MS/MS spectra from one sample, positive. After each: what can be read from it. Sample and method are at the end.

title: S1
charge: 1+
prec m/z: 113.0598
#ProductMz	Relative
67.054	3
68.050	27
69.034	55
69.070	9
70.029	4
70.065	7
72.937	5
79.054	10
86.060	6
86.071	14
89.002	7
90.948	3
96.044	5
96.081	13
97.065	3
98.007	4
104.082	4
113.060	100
Losses from the precursor: CO2 to 69.070. Small ions: 97.065 C6H9O+, 79.054 C6H7+, 70.029 C3H4NO+, 69.070 C5H9+, 69.034 C4H5O+, 68.050 C4H6N+. It comes off at 249 s.

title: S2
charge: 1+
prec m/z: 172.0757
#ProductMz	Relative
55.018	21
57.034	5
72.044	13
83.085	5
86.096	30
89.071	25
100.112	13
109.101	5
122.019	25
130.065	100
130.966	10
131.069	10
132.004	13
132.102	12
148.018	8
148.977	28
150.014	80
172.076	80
Composition C11H10NO+; not identified further. It comes off at 260 s.

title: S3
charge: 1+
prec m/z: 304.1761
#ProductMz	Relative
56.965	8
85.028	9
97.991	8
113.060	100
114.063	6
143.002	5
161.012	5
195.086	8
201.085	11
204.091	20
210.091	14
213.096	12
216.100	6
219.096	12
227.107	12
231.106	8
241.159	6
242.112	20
Small ions: 113.060 C6H9O2+, 85.028 C4H5O2+. It comes off at 268 s.

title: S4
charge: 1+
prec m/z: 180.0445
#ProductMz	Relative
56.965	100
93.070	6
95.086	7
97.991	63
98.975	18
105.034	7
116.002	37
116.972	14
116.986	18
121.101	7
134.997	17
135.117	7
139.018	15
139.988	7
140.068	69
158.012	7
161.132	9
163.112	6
Not annotated. It comes off at 269 s.

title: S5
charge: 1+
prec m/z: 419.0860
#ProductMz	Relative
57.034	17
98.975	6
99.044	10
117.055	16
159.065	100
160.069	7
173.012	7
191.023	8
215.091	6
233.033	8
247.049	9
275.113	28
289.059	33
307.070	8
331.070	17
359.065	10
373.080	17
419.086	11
Formula candidates: C18H21NaO8P+ 0.19. Losses from the precursor: CH2O2 to 373.080. Small ions: 159.065 C7H11O4+, 117.055 C5H9O3+, 99.044 C5H7O2+, 57.034 C3H5O+. It comes off at 269 s.

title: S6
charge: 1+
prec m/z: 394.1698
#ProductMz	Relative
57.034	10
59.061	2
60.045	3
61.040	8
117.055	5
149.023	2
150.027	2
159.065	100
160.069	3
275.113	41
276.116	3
Small ions: 159.065 C7H11O4+, 117.055 C5H9O3+, 57.034 C3H5O+. It comes off at 270 s.

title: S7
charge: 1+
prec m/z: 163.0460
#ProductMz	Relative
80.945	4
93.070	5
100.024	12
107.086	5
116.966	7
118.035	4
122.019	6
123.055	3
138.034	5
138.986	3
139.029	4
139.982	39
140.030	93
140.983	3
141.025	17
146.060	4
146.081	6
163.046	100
No confident match or formula. It comes off at 275 s.

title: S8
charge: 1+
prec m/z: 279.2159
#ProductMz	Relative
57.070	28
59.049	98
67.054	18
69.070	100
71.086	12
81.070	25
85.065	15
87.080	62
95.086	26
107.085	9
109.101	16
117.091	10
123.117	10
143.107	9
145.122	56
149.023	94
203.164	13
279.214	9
Small ions: 145.122 C8H17O2+, 123.117 C9H15+, 117.091 C6H13O2+, 109.101 C8H13+, 107.085 C8H11+, 95.086 C7H11+, 87.080 C5H11O+, 81.070 C6H9+, 71.086 C5H11+, 69.070 C5H9+, 67.054 C5H7+, 59.049 C3H7O+, 57.070 C4H9+. It comes off at 279 s.

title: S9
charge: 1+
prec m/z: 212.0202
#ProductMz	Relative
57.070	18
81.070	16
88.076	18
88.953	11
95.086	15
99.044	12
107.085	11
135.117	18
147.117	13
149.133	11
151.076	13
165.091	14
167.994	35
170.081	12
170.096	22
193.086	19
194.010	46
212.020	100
Tentative composition C9H10NOS2+. This scan alone may not settle the call. It comes off at 279 s.

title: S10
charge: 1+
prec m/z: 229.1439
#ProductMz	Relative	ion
67.054	8	C5H7+ loss of C7H14O4
81.070	13	C6H9+ loss of C6H12O4
105.070	7	C8H9+ loss of C4H12O4
109.101	13	C8H13+ loss of C4H8O4
119.086	6	C9H11+ loss of C3H10O4
121.101	6	C9H13+ loss of C3H8O4
123.117	11	C9H15+ loss of C3H6O4
128.951	7
147.117	46	C11H15+ loss of CH6O4
148.120	6
157.101	6	C12H13+ loss of H8O4
163.940	15
163.964	8
165.128	27	C11H17O+ loss of CH2O2 + H2O
175.112	11	C12H15O+ loss of 3 H2O
181.951	12
186.956	10
229.143	100	C12H21O4+ (precursor)
Likely the lipid FA 12:2;O2 (C12H20O4, [M+H]+). Confidence 0.71. It comes off at 280 s.

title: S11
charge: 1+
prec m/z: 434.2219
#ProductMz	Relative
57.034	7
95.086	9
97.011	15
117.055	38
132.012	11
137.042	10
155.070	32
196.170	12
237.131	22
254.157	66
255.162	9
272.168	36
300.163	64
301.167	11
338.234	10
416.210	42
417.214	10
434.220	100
Losses from the precursor: H2O to 416.210, C6H10O5 to 272.168, C6H12O6 to 254.157. Small ions: 155.070 C8H11O3+, 117.055 C5H9O3+, 95.086 C7H11+, 57.034 C3H5O+. It comes off at 280 s.

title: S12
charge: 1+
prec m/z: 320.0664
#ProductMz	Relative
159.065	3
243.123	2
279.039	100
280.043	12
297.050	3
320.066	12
Formula candidates: C17H10N3O4+ 0.24; C8H20NO8P2+ 0.11; C10H20KNO6P+ 0.09. It comes off at 283 s.

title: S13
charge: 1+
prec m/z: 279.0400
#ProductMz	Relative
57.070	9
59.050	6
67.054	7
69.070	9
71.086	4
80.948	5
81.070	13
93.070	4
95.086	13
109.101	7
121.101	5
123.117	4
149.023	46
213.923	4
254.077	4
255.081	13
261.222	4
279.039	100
Small ions: 93.070 C7H9+, 81.070 C6H9+, 71.086 C5H11+, 69.070 C5H9+, 67.054 C5H7+, 59.050 C3H7O+, 57.070 C4H9+. It comes off at 283 s.

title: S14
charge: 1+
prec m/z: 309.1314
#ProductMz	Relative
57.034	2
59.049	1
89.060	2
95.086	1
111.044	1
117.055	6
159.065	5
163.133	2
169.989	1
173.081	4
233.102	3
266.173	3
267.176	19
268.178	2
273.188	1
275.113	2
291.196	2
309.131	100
Tentative composition C14H22NaO6+. The call may need more than this one scan. It comes off at 293 s.

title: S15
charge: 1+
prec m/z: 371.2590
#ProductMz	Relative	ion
81.070	21	C6H9+
95.086	19	C7H11+
107.086	15	C8H11+
109.101	14	C8H13+
119.086	11	C9H11+
121.101	12	C9H13+
125.096	11	C8H13O+
133.101	13	C10H13+
135.116	13	C10H15+
145.102	14	C11H13+
147.117	18	C11H15+
161.133	11	C12H17+
213.165	11	C16H21+ loss of C8H14O3
219.090	27
275.201	11	C18H27O2+ loss of C6H8O
329.127	68
330.132	12
371.259	100	C24H35O3+ (precursor)
Tentative composition C24H35O3+. This scan alone may not settle the call. Confidence 0.87. It comes off at 294 s.

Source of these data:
Organism or sample type: Baboon
Mass spectrometer: Q Exactive
Preparation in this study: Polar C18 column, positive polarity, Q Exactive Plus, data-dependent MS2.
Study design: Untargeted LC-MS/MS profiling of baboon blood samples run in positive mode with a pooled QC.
This injection: material: blood; method: Polar C18, positive polarity, Q Exactive Plus, ddMS2
Title: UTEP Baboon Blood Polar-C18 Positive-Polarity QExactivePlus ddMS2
